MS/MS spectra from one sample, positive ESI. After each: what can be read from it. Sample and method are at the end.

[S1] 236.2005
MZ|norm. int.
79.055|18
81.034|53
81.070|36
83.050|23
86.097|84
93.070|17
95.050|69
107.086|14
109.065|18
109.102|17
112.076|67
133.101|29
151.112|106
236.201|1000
Tentatively the lipid FA 10:2 amide of piperidine (C15H25NO, [M+H]+). (p = 0.70). Elutes at 316 s.
Assigned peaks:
  79.055 C6H7+
  81.034 C5H5O+
  81.070 C6H9+
  83.050 C5H7O+
  86.097 C5H12N+
  93.070 C7H9+
  95.050 C6H7O+
  107.086 C8H11+
  109.065 C7H9O+
  109.102 C8H13+
  112.076 C6H10NO+
  151.112 C10H15O+
  236.201 C15H26NO+ (precursor)

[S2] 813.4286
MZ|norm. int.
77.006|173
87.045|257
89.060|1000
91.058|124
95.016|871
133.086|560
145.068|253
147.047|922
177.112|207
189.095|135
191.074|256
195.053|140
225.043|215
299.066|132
Low-mass fragments fit 89.060 C4H9O2+, 87.045 C4H7O2+. Elutes at 463 s.

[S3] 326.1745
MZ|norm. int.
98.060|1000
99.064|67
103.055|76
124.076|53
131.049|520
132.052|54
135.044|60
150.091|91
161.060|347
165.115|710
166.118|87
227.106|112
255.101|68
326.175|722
Likely O=C(C=CC=CCCC=Cc1ccc2c(c1)OCO2)N1CCCC1 (C20H23NO3, [M+H]+). (p = 0.71). Elutes at 303 s.
Assigned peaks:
  98.060 C5H8NO+ (*C(=O)N1CCCC1)
  103.055 C8H7+
  124.076 C7H10NO+ (*C=CC(=O)N1CCCC1)
  131.049 C9H7O+
  135.044 C8H7O2+
  150.091 C9H12NO+ (*C=CC=CC(=O)N1CCCC1)
  161.060 C10H9O2+ (*CC=Cc1ccc2c(c1)OCO2)
  165.115 C10H15NO+•
  227.106 C15H15O2+ (*C=CC=CCCC=Cc1ccc2c(c1)OCO2)
  255.101 C16H15O3+ (*C(=O)C=CC=CCCC=Cc1ccc2c(c1)OCO2)
  326.175 C20H24NO3+ (precursor)
Structure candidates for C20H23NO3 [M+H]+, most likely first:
  O=C(C=CC=CCCC=Cc1ccc2c(c1)OCO2)N1CCCC1, p=0.71
  not listed, p=0.29

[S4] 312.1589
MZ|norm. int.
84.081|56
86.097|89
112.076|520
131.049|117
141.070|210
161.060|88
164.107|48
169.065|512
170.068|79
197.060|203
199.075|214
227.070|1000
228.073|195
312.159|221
Likely Piperettine, O=C(C=CC=CC=Cc1ccc2c(c1)OCO2)N1CCCCC1 (C19H21NO3, [M+H]+). (p = 0.72). Elutes at 302 s.
Assigned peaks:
  84.081 C5H10N+ tetrahydropyridinium (piperidine type)
  86.097 C5H12N+ (*N1CCCCC1)
  112.076 C6H10NO+ (*C(=O)N1CCCCC1)
  131.049 C9H7O+
  141.070 C11H9+
  161.060 C10H9O2+
  164.107 C10H14NO+ (*C=CC=CC(=O)N1CCCCC1)
  169.065 C12H9O+
  197.060 C13H9O2+
  199.075 C13H11O2+ (*C=CC=CC=Cc1ccc2c(c1)OCO2)
  227.070 C14H11O3+ (*C(=O)C=CC=CC=Cc1ccc2c(c1)OCO2)
  312.159 C19H22NO3+ (precursor)
Structure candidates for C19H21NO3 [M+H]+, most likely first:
  Piperettine, O=C(C=CC=CC=Cc1ccc2c(c1)OCO2)N1CCCCC1, p=0.72
  not listed, p=0.28

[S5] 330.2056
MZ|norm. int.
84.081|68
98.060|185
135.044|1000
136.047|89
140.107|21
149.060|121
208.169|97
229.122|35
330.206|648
Tentatively Piperamide-C9:1, O=C(CCCCCCC=Cc1ccc2c(c1)OCO2)N1CCCC1 (C20H27NO3, [M+H]+). Likely class: Benzodioxoles. (p = 0.62). Elutes at 312 s.
Assigned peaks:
  84.081 C5H10N+
  98.060 C5H8NO+
  135.044 C8H7O2+
  149.060 C9H9O2+
  208.169 C13H22NO+
  330.206 C20H28NO3+ (precursor)
Structure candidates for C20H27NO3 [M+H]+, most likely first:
  Piperamide-C9:1, O=C(CCCCCCC=Cc1ccc2c(c1)OCO2)N1CCCC1, p=0.62
  not listed, p=0.38

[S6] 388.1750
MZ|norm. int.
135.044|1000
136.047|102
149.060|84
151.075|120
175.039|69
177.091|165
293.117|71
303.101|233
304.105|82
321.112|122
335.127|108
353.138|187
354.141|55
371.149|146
Tentatively Kusunokinin, COc1ccc(CC2COC(=O)C2Cc2ccc3c(c2)OCO3)cc1OC (C21H22O6, [M+NH4]+). (p = 0.52). Elutes at 283 s.
Assigned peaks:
  135.044 C8H7O2+
  149.060 C9H9O2+
  151.075 C9H11O2+
  175.039 C10H7O3+
  177.091 C11H13O2+
  293.117 C19H17O3+
  303.101 C20H15O3+
  321.112 C20H17O4+
  335.127 C21H19O4+
  353.138 C21H21O5+
  371.149 C21H23O6+
Structure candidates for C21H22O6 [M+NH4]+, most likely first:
  Kusunokinin, COc1ccc(CC2COC(=O)C2Cc2ccc3c(c2)OCO3)cc1OC, p=0.52
  not listed, p=0.48

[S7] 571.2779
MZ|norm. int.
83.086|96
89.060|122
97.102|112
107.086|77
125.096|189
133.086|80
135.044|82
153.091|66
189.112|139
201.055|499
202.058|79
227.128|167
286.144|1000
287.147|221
Possibly a dimer of the ion at 286.144. Low-mass fragments fit 107.086 C8H11+, 97.102 C7H13+, 89.060 C4H9O2+, 83.086 C6H11+. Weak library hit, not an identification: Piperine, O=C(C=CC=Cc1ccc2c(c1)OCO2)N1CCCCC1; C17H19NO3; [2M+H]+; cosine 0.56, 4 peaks. Elutes at 287 s.

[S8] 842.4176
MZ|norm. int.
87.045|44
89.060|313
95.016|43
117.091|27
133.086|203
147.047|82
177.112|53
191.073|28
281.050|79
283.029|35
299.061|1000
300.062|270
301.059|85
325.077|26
Likely siloxane background ion. (p = 0.95). Elutes at 332 s.

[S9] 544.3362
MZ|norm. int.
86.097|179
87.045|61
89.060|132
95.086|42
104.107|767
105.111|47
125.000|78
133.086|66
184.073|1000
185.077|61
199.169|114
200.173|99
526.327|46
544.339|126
Tentatively the lipid LPC 20:4 (C28H50NO7P, [M+H]+). (p = 0.59). Elutes at 307 s.
Assigned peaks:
  86.097 C5H12N+
  87.045 C4H7O2+
  95.086 C7H11+
  104.107 C5H14NO+
  125.000 C2H6O4P+
  184.073 C5H15NO4P+
  199.169 C12H23O2+
  544.339 C28H51NO7P+ (precursor)

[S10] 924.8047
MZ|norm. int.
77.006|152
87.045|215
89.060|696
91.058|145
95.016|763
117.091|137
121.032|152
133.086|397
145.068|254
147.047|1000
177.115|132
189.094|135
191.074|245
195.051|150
Low-mass fragments fit 117.091 C6H13O2+, 89.060 C4H9O2+, 87.045 C4H7O2+. Elutes at 384 s.

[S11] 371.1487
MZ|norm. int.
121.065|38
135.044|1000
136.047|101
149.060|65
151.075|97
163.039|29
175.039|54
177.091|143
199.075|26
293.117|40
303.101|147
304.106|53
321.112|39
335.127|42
Tentatively Kusunokinin, COc1ccc(CC2COC(=O)C2Cc2ccc3c(c2)OCO3)cc1OC (C21H22O6, [M+H]+). (p = 0.67). Elutes at 282 s.
Assigned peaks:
  135.044 C8H7O2+
  149.060 C9H9O2+
  151.075 C9H11O2+
  175.039 C10H7O3+
  177.091 C11H13O2+
  293.117 C19H17O3+
  303.101 C20H15O3+
  335.127 C21H19O4+
Structure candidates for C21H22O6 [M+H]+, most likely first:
  Kusunokinin, COc1ccc(CC2COC(=O)C2Cc2ccc3c(c2)OCO3)cc1OC, p=0.67
  COc1ccc(CC2COC(=O)C2Cc2cccc3c2OCO3)cc1OC, p=0.04
  not listed, p=0.29

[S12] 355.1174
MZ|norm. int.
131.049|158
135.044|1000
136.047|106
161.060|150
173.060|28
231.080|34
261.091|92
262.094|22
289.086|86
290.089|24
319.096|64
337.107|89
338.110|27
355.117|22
Likely Hinokinin, O=C1OCC(Cc2ccc3c(c2)OCO3)C1Cc1ccc2c(c1)OCO2 (C20H18O6, [M+H]+). Likely class: Furanoid lignans. (p = 0.78). Elutes at 297 s.
Assigned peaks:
  131.049 C9H7O+
  135.044 C8H7O2+ methylenedioxybenzyl or methoxybenzoyl
  161.060 C10H9O2+
  261.091 C18H13O2+
  289.086 C19H13O3+
  319.096 C20H15O4+
  337.107 C20H17O5+
  355.117 C20H19O6+ (precursor)
Structure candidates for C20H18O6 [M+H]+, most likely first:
  Hinokinin, O=C1OCC(Cc2ccc3c(c2)OCO3)C1Cc1ccc2c(c1)OCO2, p=0.78
  not listed, p=0.22

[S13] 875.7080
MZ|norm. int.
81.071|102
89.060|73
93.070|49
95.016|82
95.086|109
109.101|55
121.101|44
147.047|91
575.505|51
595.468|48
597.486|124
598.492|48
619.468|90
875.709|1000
Best ion formula, uncertain: C55H96NaO6+. Elutes at 455 s.
Assigned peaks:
  81.071 C6H9+
  93.070 C7H9+
  95.086 C7H11+
  109.101 C8H13+
  121.101 C9H13+
  595.468 C37H64NaO4+
  619.468 C39H64NaO4+
  875.709 C55H96NaO6+ (precursor)

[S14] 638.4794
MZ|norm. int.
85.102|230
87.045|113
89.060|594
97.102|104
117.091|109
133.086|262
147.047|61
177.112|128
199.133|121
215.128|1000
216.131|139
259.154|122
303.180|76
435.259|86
Best ion formula, uncertain: C33H68NO10+. (p = 0.54). Elutes at 345 s.
Assigned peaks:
  85.102 C6H13+
  87.045 C4H7O2+
  89.060 C4H9O2+
  97.102 C7H13+
  117.091 C6H13O2+
  177.112 C8H17O4+
  199.133 C11H19O3+
  215.128 C11H19O4+
  259.154 C13H23O5+
  303.180 C15H27O6+

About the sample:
Listed for the study as a whole: Homo sapiens, environmental samples
MS platform: Orbitrap (Q-Exactive)
Study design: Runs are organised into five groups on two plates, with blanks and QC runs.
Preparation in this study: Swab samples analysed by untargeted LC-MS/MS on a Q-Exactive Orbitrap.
Material: swab
Repository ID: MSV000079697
